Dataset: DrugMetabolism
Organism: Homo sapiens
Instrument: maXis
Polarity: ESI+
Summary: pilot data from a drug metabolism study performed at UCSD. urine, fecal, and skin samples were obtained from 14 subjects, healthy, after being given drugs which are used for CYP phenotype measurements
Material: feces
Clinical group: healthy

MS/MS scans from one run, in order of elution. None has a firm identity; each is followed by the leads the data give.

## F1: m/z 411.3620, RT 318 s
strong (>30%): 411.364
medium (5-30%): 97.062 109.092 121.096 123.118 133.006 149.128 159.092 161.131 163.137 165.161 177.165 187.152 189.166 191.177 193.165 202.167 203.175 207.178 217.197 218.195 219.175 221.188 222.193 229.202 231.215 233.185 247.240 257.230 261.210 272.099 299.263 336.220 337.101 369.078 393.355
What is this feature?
Fragments: 219.175 C15H23O+, 191.177 C14H23+. Best ion formula, uncertain: C29H47O+.

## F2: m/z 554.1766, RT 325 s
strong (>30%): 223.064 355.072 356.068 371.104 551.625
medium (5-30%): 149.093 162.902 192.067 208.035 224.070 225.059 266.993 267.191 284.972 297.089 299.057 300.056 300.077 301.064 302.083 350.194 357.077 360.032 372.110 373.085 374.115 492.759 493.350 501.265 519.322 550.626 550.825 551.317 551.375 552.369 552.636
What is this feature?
Reads as siloxane background ion. This scan alone may not settle the call. Confidence 0.93.

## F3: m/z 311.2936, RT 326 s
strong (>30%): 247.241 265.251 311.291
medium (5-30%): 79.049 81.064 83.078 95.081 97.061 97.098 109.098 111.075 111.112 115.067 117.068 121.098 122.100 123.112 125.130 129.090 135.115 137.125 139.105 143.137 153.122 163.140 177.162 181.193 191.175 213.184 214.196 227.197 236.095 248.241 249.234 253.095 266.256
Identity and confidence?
Precursor loses C2H6O to 265.251. Main product ions: 265.251 C18H33O+, 247.241 C18H31+, 213.184 C13H25O2+, 181.193 C13H25+, 135.115 C10H15+, 129.090 C7H13O2+. Tentatively the lipid FA 18:1 ethyl ester (C20H38O2, [M+H]+).

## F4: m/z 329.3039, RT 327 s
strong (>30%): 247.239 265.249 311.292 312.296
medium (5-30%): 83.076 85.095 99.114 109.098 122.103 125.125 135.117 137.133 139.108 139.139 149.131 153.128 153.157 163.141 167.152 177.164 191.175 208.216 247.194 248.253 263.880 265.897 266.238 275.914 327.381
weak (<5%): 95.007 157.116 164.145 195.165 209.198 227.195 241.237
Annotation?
Precursor loses H2O to 311.292. Fragments: 311.292 C20H39O2+, 265.249 C18H33O+. Best ion formula, uncertain: C20H41O3+. Confidence 0.87.
Ranked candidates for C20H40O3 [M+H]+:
- Glycol stearate, CCCCCCCCCCCCCCCCCC(=O)OCCO 0.27
- omega-hydroxy-3,7,11,15-tetramethyl-hexadecanoate, CC(CO)CCCC(C)CCCC(C)CCCC(C)CC(=O)O 0.13
- ethyl 3-hydroxyoctadecanoate, CCCCCCCCCCCCCCCC(O)CC(=O)OCC 0.04
- methyl 11-methoxyoctadecanoate, CCCCCCCC(CCCCCCCCCC(=O)OC)OC 0.04
- something else 0.52

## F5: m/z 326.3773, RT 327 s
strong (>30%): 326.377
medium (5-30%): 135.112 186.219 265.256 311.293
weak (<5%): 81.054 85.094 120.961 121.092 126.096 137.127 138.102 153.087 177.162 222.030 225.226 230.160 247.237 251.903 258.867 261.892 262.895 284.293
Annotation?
Ion formula C22H48N+; adduct and structure open. This scan alone may not settle the call.

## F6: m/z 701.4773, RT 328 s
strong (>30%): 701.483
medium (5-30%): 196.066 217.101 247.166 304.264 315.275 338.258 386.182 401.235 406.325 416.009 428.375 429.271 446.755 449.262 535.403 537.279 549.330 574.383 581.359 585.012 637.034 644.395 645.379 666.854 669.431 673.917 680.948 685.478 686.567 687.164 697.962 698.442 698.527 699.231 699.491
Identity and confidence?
Best ion formula, uncertain: C36H70NaO11+. This scan alone may not settle the call.

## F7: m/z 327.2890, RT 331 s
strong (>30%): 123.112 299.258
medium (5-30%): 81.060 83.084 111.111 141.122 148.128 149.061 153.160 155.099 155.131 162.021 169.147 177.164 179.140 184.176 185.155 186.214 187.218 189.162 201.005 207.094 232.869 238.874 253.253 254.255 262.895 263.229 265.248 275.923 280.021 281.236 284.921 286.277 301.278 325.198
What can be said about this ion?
Precursor loses C2H4 to 299.258. Assigned ions: 299.258 C18H35O3+, 253.253 C17H33O+. Best ion formula, uncertain: C20H39O3+.

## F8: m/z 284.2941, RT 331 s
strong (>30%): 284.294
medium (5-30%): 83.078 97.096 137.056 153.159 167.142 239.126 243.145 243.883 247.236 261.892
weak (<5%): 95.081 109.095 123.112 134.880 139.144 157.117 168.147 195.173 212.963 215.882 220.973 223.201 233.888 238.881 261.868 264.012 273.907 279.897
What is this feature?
Best ion formula, uncertain: C18H38NO+.

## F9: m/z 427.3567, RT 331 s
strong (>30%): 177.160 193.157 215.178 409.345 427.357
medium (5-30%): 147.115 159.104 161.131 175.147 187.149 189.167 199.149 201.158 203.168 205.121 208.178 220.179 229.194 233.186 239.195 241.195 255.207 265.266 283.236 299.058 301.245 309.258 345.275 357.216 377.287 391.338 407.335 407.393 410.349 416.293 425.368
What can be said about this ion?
Precursor loses H2O to 409.345. Fragments: 409.345 C29H45O+, 215.178 C16H23+, 193.157 C13H21O+. Ion formula C29H47O2+; adduct and structure open.

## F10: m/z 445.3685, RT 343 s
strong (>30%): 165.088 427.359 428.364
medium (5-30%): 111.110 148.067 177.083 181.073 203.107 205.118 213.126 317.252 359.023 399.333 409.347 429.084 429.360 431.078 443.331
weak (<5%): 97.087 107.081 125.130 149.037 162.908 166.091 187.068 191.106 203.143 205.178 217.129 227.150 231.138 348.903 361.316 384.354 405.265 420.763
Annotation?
Precursor loses H2O to 427.359. Ion formula C29H49O3+; adduct and structure open. This scan alone may not settle the call. Confidence 0.94.

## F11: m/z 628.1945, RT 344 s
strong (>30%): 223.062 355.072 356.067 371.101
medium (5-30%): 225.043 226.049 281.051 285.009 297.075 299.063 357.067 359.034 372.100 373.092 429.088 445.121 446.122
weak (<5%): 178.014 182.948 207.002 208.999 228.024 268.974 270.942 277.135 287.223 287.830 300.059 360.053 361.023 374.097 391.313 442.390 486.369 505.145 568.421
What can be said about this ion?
Reads as siloxane background ion. Confidence 0.95.

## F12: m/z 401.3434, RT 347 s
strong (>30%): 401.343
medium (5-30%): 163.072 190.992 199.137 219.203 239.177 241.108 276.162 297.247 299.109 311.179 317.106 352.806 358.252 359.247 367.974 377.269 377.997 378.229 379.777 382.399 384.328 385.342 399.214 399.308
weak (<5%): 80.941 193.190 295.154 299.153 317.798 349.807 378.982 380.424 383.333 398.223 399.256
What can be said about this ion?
Precursor loses H2O to 383.333. Best ion formula, uncertain: C27H45O2+. This scan alone may not settle the call.

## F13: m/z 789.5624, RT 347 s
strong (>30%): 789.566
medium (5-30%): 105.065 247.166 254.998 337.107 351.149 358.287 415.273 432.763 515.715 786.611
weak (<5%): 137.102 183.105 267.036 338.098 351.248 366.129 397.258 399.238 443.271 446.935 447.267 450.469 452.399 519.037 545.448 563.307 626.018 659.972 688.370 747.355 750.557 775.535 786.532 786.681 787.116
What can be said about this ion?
Ion formula C48H78NaO7+; adduct and structure open. This ion alone may not settle the call.

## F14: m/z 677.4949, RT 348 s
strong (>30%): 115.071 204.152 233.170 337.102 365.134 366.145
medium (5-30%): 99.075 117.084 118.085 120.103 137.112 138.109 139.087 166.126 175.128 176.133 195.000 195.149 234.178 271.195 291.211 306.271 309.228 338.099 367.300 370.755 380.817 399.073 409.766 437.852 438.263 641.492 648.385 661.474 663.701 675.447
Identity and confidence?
Low-mass fragments fit 139.087 C7H11N2O+, 118.085 C5H12NO2+.

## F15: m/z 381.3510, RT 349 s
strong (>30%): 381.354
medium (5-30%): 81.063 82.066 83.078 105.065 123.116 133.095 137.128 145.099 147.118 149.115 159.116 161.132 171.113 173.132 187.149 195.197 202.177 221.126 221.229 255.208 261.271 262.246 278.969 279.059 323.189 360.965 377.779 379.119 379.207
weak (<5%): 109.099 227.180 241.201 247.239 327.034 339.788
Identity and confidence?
Best ion formula, uncertain: C28H45+. This scan alone may not settle the call.

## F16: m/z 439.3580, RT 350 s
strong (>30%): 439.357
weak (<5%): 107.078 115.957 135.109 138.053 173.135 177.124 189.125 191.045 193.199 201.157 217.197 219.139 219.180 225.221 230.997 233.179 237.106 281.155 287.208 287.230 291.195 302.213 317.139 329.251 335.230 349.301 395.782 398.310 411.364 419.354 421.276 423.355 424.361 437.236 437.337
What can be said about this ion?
Precursor loses CO to 411.364. Best ion formula, uncertain: C30H47O2+. This scan alone may not settle the call.
